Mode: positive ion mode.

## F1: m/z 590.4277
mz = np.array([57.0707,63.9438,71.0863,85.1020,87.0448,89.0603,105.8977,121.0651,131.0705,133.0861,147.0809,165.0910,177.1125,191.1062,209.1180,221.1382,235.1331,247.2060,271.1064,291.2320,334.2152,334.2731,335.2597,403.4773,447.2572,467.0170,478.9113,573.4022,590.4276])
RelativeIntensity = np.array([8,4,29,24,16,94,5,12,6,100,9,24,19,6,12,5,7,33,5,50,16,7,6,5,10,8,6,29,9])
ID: [M+NH4]+ of C31H56O9; a weak lead is CCCCCCCCCc1ccc(OCCOCCOCCOCCOCCOCCOCCOCCO)cc1 or something close to it. Likely class: Phenol ethers. (p = 0.52). Observed at 6.8 min.
Candidates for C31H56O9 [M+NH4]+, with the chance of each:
  CCCCCCCCCc1ccc(OCCOCCOCCOCCOCCOCCOCCOCCO)cc1, p=0.30
  CCCCCCC(C)(C)c1ccc(OCCOCCOCCOCCOCCOCCOCCOCCO)cc1, p=0.20
  other, p=0.50
Peak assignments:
  57.0707: C4H9+
  71.0863: C5H11+
  85.1020: C6H13+
  87.0448: C4H7O2+
  121.0651: C8H9O+
  131.0705: C6H11O3+
  147.0809: C10H11O+
  165.0910: C10H13O2+
  191.1062: C12H15O2+
  209.1180: C12H17O3+
  235.1331: C14H19O3+
  247.2060: C17H27O+
  291.2320: C19H31O2+
  573.4022: C31H57O9+ (NH3 lost)
  590.4276: C31H60NO9+ precursor

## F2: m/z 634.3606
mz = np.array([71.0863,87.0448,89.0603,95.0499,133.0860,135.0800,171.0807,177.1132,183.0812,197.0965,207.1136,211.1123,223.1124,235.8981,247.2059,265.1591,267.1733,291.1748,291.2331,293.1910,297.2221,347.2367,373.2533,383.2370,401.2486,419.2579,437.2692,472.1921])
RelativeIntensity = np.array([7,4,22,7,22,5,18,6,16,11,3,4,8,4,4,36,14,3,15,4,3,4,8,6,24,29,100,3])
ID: Ion formula probably C34H52NO10+. (p = 0.54). Observed at 6.2 min.
Candidates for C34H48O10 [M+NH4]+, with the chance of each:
  CC1=C(COC2OC(CO)C(O)C(O)C2O)C(=O)OC(C(C)C2CCC3C4C(O)C=C5CC=CC(=O)C5(C)C4CCC23C)C1, p=0.13
  other, p=0.87
Peak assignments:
  71.0863: C5H11+
  95.0499: C6H7O+
  135.0800: C9H11O+
  171.0807: C12H11O+
  183.0812: C13H11O+
  197.0965: C14H13O+
  223.1124: C16H15O+
  265.1591: C19H21O+
  291.2331: C19H31O2+
  437.2692: C28H37O4+

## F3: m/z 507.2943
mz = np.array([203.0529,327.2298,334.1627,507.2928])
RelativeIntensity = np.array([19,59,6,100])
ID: Likely formula C26H44O8 ([M+Na]+, ion C26H44NaO8+). Likely class: Prenol lipids. (p = 0.75). Observed at 6.5 min.
Candidates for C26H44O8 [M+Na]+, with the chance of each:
  C=C1C(OC2OC(CO)C(O)C(O)C2O)CC2C(C)(C)C(O)CCC2(C)C1CCC(C)=CCO, p=0.13
  other, p=0.87
Peak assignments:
  203.0529: C6H12NaO6+
  327.2298: C20H32NaO2+
  507.2928: C26H44NaO8+ precursor

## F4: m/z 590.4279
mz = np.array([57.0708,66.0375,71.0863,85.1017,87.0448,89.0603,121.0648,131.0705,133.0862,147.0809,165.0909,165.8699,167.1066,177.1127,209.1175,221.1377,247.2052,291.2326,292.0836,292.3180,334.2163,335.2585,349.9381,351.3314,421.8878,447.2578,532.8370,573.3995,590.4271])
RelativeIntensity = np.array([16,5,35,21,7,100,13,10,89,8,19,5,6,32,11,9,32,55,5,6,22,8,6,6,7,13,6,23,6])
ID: [M+NH4]+ of C31H56O9; a weak lead is CCCCCCCCCc1ccc(OCCOCCOCCOCCOCCOCCOCCOCCO)cc1 or something close to it. Likely class: Phenol ethers. (p = 0.52). Observed at 6.8 min.
Candidates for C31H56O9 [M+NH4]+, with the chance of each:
  CCCCCCCCCc1ccc(OCCOCCOCCOCCOCCOCCOCCOCCO)cc1, p=0.42
  CCCCCCC(C)(C)c1ccc(OCCOCCOCCOCCOCCOCCOCCOCCO)cc1, p=0.07
  CCC(C)CCC(CC)c1ccc(OCCOCCOCCOCCOCCOCCOCCOCCO)cc1, p=0.03
  other, p=0.48
Peak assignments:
  57.0708: C4H9+
  71.0863: C5H11+
  85.1017: C6H13+
  87.0448: C4H7O2+
  121.0648: C8H9O+
  131.0705: C6H11O3+
  147.0809: C10H11O+
  165.0909: C10H13O2+
  167.1066: C10H15O2+
  209.1175: C12H17O3+
  247.2052: C17H27O+
  291.2326: C19H31O2+
  573.3995: C31H57O9+ (NH3 lost)
  590.4271: C31H60NO9+ precursor

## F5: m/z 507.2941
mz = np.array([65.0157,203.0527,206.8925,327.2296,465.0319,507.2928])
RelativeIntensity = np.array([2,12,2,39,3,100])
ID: Likely formula C26H44O8 ([M+Na]+, ion C26H44NaO8+). (p = 0.72). Observed at 6.3 min.
Candidates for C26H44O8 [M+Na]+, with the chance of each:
  C=C1C(OC2OC(CO)C(O)C(O)C2O)CC2C(C)(C)C(O)CCC2(C)C1CCC(C)=CCO, p=0.38
  other, p=0.62
Peak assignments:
  203.0527: C6H12NaO6+
  327.2296: C20H32NaO2+
  507.2928: C26H44NaO8+ precursor

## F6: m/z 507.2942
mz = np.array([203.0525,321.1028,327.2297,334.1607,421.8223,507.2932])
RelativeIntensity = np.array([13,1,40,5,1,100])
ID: Likely formula C26H44O8 ([M+Na]+, ion C26H44NaO8+). Likely class: Prenol lipids. (p = 0.75). Observed at 6.3 min.
Candidates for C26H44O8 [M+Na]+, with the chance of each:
  C=C1C(OC2OC(CO)C(O)C(O)C2O)CC2C(C)(C)C(O)CCC2(C)C1CCC(C)=CCO, p=0.13
  other, p=0.87
Peak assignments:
  203.0525: C6H12NaO6+
  327.2297: C20H32NaO2+
  507.2932: C26H44NaO8+ precursor

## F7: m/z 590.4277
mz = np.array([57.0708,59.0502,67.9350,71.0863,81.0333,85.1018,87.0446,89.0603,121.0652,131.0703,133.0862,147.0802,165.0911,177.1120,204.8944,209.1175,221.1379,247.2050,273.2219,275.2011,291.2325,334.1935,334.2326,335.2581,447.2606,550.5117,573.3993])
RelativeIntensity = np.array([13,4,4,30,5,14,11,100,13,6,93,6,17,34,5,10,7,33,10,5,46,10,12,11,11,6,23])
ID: [M+NH4]+ of C31H56O9; a weak lead is CCCCCCCCCc1ccc(OCCOCCOCCOCCOCCOCCOCCOCCO)cc1 or something close to it. Likely class: Phenol ethers. (p = 0.52). Observed at 6.8 min.
Candidates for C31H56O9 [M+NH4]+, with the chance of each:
  CCCCCCCCCc1ccc(OCCOCCOCCOCCOCCOCCOCCOCCO)cc1, p=0.30
  CCCCCCC(C)(C)c1ccc(OCCOCCOCCOCCOCCOCCOCCOCCO)cc1, p=0.20
  other, p=0.50
Peak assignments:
  57.0708: C4H9+
  71.0863: C5H11+
  81.0333: C5H5O+
  85.1018: C6H13+
  87.0446: C4H7O2+
  121.0652: C8H9O+
  131.0703: C6H11O3+
  147.0802: C10H11O+
  165.0911: C10H13O2+
  209.1175: C12H17O3+
  273.2219: C19H29O+
  275.2011: C18H27O2+
  291.2325: C19H31O2+
  447.2606: C22H39O9+
  573.3993: C31H57O9+ (NH3 lost)

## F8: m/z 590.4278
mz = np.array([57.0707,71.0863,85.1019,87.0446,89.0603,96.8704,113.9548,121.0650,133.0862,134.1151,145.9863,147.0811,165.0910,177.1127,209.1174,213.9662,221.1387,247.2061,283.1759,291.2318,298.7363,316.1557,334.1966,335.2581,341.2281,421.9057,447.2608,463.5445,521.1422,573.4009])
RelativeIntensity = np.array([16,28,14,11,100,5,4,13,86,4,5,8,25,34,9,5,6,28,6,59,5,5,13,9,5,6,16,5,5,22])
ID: [M+NH4]+ of C31H56O9; a weak lead is CCCCCCCCCc1ccc(OCCOCCOCCOCCOCCOCCOCCOCCO)cc1 or something close to it. Likely class: Phenol ethers. (p = 0.52). Observed at 6.8 min.
Candidates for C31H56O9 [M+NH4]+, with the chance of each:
  CCCCCCCCCc1ccc(OCCOCCOCCOCCOCCOCCOCCOCCO)cc1, p=0.42
  CCCCCCC(C)(C)c1ccc(OCCOCCOCCOCCOCCOCCOCCOCCO)cc1, p=0.07
  CCC(C)CCC(CC)c1ccc(OCCOCCOCCOCCOCCOCCOCCOCCO)cc1, p=0.03
  other, p=0.48
Peak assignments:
  57.0707: C4H9+
  71.0863: C5H11+
  85.1019: C6H13+
  87.0446: C4H7O2+
  121.0650: C8H9O+
  147.0811: C10H11O+
  165.0910: C10H13O2+
  209.1174: C12H17O3+
  247.2061: C17H27O+
  283.1759: C12H27O7+
  291.2318: C19H31O2+
  316.1557: C18H22NO4+
  447.2608: C22H39O9+
  573.4009: C31H57O9+ (NH3 lost)

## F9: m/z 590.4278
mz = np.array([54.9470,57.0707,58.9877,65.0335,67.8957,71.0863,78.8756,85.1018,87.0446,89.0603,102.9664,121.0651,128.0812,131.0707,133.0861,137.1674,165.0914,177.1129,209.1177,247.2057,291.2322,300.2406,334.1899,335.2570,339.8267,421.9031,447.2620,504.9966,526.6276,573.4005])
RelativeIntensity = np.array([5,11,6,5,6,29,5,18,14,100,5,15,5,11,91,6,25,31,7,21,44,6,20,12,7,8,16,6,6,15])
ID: [M+NH4]+ of C31H56O9; a weak lead is CCCCCCCCCc1ccc(OCCOCCOCCOCCOCCOCCOCCOCCO)cc1 or something close to it. Likely class: Phenol ethers. (p = 0.52). Observed at 6.7 min.
Candidates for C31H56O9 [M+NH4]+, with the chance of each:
  CCCCCCCCCc1ccc(OCCOCCOCCOCCOCCOCCOCCOCCO)cc1, p=0.42
  CCCCCCC(C)(C)c1ccc(OCCOCCOCCOCCOCCOCCOCCOCCO)cc1, p=0.07
  CCC(C)CCC(CC)c1ccc(OCCOCCOCCOCCOCCOCCOCCOCCO)cc1, p=0.03
  other, p=0.48
Peak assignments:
  57.0707: C4H9+
  71.0863: C5H11+
  85.1018: C6H13+
  87.0446: C4H7O2+
  121.0651: C8H9O+
  131.0707: C6H11O3+
  165.0914: C10H13O2+
  209.1177: C12H17O3+
  247.2057: C17H27O+
  291.2322: C19H31O2+
  447.2620: C22H39O9+
  573.4005: C31H57O9+ (NH3 lost)

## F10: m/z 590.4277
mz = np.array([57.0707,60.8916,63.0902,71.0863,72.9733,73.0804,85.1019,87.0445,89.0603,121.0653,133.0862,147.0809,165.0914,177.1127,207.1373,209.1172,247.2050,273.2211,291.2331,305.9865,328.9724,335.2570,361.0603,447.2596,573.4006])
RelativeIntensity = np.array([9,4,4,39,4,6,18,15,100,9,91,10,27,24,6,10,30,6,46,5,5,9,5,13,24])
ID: [M+NH4]+ of C31H56O9; a weak lead is CCCCCCCCCc1ccc(OCCOCCOCCOCCOCCOCCOCCOCCO)cc1 or something close to it. Likely class: Phenol ethers. (p = 0.53). Observed at 6.8 min.
Candidates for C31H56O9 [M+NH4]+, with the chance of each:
  CCCCCCCCCc1ccc(OCCOCCOCCOCCOCCOCCOCCOCCO)cc1, p=0.42
  CCCCCCC(C)(C)c1ccc(OCCOCCOCCOCCOCCOCCOCCOCCO)cc1, p=0.07
  CCC(C)CCC(CC)c1ccc(OCCOCCOCCOCCOCCOCCOCCOCCO)cc1, p=0.03
  other, p=0.48
Peak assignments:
  57.0707: C4H9+
  71.0863: C5H11+
  85.1019: C6H13+
  87.0445: C4H7O2+
  121.0653: C8H9O+
  147.0809: C10H11O+
  165.0914: C10H13O2+
  209.1172: C12H17O3+
  273.2211: C19H29O+
  291.2331: C19H31O2+
  447.2596: C22H39O9+
  573.4006: C31H57O9+ (NH3 lost)

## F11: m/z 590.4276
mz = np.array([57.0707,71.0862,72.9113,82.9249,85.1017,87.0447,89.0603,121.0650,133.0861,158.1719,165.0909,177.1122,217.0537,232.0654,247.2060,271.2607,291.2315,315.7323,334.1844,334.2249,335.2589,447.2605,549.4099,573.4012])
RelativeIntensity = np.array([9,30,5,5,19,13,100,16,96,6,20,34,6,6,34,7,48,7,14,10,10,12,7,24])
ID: [M+NH4]+ of C31H56O9; a weak lead is CCCCCCCCCc1ccc(OCCOCCOCCOCCOCCOCCOCCOCCO)cc1 or something close to it. Likely class: Phenol ethers. (p = 0.52). Observed at 6.7 min.
Candidates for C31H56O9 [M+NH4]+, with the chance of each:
  CCCCCCCCCc1ccc(OCCOCCOCCOCCOCCOCCOCCOCCO)cc1, p=0.42
  CCCCCCC(C)(C)c1ccc(OCCOCCOCCOCCOCCOCCOCCOCCO)cc1, p=0.07
  CCC(C)CCC(CC)c1ccc(OCCOCCOCCOCCOCCOCCOCCOCCO)cc1, p=0.03
  other, p=0.48
Peak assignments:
  57.0707: C4H9+
  71.0862: C5H11+
  85.1017: C6H13+
  87.0447: C4H7O2+
  121.0650: C8H9O+
  165.0909: C10H13O2+
  247.2060: C17H27O+
  291.2315: C19H31O2+
  447.2605: C22H39O9+
  573.4012: C31H57O9+ (NH3 lost)

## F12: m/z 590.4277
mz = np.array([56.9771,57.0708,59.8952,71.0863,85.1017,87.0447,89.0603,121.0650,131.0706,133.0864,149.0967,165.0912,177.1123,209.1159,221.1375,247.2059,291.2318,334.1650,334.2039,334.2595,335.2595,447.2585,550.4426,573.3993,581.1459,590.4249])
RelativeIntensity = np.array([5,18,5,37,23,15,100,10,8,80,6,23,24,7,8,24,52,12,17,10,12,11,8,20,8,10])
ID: [M+NH4]+ of C31H56O9; a weak lead is CCCCCCCCCc1ccc(OCCOCCOCCOCCOCCOCCOCCOCCO)cc1 or something close to it. Likely class: Phenol ethers. (p = 0.52). Observed at 6.7 min.
Candidates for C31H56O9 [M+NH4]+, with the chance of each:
  CCCCCCCCCc1ccc(OCCOCCOCCOCCOCCOCCOCCOCCO)cc1, p=0.42
  CCCCCCC(C)(C)c1ccc(OCCOCCOCCOCCOCCOCCOCCOCCO)cc1, p=0.07
  CCC(C)CCC(CC)c1ccc(OCCOCCOCCOCCOCCOCCOCCOCCO)cc1, p=0.03
  other, p=0.48
Peak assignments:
  57.0708: C4H9+
  71.0863: C5H11+
  85.1017: C6H13+
  87.0447: C4H7O2+
  121.0650: C8H9O+
  131.0706: C6H11O3+
  149.0967: C10H13O+
  165.0912: C10H13O2+
  247.2059: C17H27O+
  291.2318: C19H31O2+
  334.2595: C17H36NO5+
  447.2585: C22H39O9+
  573.3993: C31H57O9+ (NH3 lost)
  590.4249: C31H60NO9+ precursor

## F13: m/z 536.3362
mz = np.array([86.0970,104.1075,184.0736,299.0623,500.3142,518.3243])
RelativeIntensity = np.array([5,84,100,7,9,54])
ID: Tentatively the lipid LPC 18:2;O (C26H50NO8P, [M+H]+). (p = 0.94). Observed at 6.8 min.
Peak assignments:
  86.0970: C5H12N+
  104.1075: C5H14NO+
  184.0736: C5H15NO4P+
  500.3142: C26H47NO6P+ (2 H2O lost)
  518.3243: C26H49NO7P+ (H2O lost)

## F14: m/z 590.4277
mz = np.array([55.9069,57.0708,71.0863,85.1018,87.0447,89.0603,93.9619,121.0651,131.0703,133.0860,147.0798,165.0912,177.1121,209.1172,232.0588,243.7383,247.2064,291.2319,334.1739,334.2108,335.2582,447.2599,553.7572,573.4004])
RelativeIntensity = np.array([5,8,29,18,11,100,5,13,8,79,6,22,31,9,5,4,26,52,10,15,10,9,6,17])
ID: [M+NH4]+ of C31H56O9; a weak lead is CCCCCCCCCc1ccc(OCCOCCOCCOCCOCCOCCOCCOCCO)cc1 or something close to it. Likely class: Phenol ethers. (p = 0.52). Observed at 6.8 min.
Candidates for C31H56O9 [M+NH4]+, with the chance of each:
  CCCCCCCCCc1ccc(OCCOCCOCCOCCOCCOCCOCCOCCO)cc1, p=0.30
  CCCCCCC(C)(C)c1ccc(OCCOCCOCCOCCOCCOCCOCCOCCO)cc1, p=0.20
  other, p=0.50
Peak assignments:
  57.0708: C4H9+
  71.0863: C5H11+
  85.1018: C6H13+
  87.0447: C4H7O2+
  121.0651: C8H9O+
  131.0703: C6H11O3+
  147.0798: C10H11O+
  165.0912: C10H13O2+
  209.1172: C12H17O3+
  247.2064: C17H27O+
  291.2319: C19H31O2+
  447.2599: C22H39O9+
  573.4004: C31H57O9+ (NH3 lost)

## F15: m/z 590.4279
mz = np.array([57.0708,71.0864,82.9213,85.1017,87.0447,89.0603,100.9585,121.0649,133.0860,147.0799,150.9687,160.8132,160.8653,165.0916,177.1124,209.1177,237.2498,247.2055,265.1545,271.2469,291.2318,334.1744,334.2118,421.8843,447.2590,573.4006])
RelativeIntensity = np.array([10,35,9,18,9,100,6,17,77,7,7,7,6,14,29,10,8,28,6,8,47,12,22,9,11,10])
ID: [M+NH4]+ of C31H56O9; a weak lead is CCCCCCCCCc1ccc(OCCOCCOCCOCCOCCOCCOCCOCCO)cc1 or something close to it. Likely class: Phenol ethers. (p = 0.52). Observed at 6.7 min.
Candidates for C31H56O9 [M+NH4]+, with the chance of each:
  CCCCCCCCCc1ccc(OCCOCCOCCOCCOCCOCCOCCOCCO)cc1, p=0.42
  CCCCCCC(C)(C)c1ccc(OCCOCCOCCOCCOCCOCCOCCOCCO)cc1, p=0.07
  CCC(C)CCC(CC)c1ccc(OCCOCCOCCOCCOCCOCCOCCOCCO)cc1, p=0.03
  other, p=0.48
Peak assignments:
  57.0708: C4H9+
  71.0864: C5H11+
  85.1017: C6H13+
  87.0447: C4H7O2+
  121.0649: C8H9O+
  147.0799: C10H11O+
  165.0916: C10H13O2+
  209.1177: C12H17O3+
  247.2055: C17H27O+
  291.2318: C19H31O2+
  447.2590: C22H39O9+
  573.4006: C31H57O9+ (NH3 lost)

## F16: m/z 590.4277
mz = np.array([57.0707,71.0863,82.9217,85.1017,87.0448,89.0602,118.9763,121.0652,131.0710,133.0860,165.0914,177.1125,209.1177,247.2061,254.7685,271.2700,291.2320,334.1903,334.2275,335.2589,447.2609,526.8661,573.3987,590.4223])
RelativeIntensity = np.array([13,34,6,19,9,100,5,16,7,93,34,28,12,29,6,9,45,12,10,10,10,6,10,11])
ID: [M+NH4]+ of C31H56O9; a weak lead is CCCCCCCCCc1ccc(OCCOCCOCCOCCOCCOCCOCCOCCO)cc1 or something close to it. Likely class: Phenol ethers. (p = 0.52). Observed at 6.7 min.
Candidates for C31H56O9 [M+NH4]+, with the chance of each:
  CCCCCCCCCc1ccc(OCCOCCOCCOCCOCCOCCOCCOCCO)cc1, p=0.30
  CCCCCCC(C)(C)c1ccc(OCCOCCOCCOCCOCCOCCOCCOCCO)cc1, p=0.20
  other, p=0.50
Peak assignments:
  57.0707: C4H9+
  71.0863: C5H11+
  85.1017: C6H13+
  87.0448: C4H7O2+
  121.0652: C8H9O+
  131.0710: C6H11O3+
  165.0914: C10H13O2+
  209.1177: C12H17O3+
  247.2061: C17H27O+
  291.2320: C19H31O2+
  447.2609: C22H39O9+
  573.3987: C31H57O9+ (NH3 lost)
  590.4223: C31H60NO9+ precursor

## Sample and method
Source: Nicotiana tabacum
Acquired on: Orbitrap Fusion
Study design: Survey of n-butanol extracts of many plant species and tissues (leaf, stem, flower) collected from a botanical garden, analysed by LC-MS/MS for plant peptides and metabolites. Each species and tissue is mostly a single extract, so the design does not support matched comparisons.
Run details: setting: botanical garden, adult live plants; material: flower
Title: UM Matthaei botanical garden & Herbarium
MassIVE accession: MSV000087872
